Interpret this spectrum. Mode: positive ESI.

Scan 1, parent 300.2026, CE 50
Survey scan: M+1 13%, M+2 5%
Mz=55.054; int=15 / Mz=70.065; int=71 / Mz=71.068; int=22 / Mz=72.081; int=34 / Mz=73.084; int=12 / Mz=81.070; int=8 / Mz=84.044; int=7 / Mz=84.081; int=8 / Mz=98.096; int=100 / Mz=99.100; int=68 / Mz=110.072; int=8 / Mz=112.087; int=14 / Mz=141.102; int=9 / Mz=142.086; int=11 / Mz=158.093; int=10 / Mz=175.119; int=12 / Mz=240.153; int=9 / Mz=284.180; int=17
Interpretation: Likely formula C13H25N5O3 ([M+H]+, ion C13H26N5O3+). This scan alone may not settle the call. Elutes at 7.4 min.
Peaks:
- 55.054 = C4H7+
- 70.065 = C4H8N+
- 72.081 = C4H10N+
- 81.070 = C6H9+
- 84.044 = C4H6NO+
- 84.081 = C5H10N+
- 98.096 = C6H12N+
- 110.072 = C5H8N3+
- 112.087 = C5H10N3+
- 141.102 = C7H13N2O+
- 142.086 = C7H12NO2+
- 158.093 = C6H12N3O2+
- 175.119 = C6H15N4O2+

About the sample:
Sample origin: Escherichia coli
Instrument: Thermo Orbitrap Exploris 240
Material: culture supernatant
Dose: 4x MIC
Time: 2 h
Strain: clinical isolate
Sample: timepoint: 2h; sample source: E coli bacteria medium supernatant
Dataset: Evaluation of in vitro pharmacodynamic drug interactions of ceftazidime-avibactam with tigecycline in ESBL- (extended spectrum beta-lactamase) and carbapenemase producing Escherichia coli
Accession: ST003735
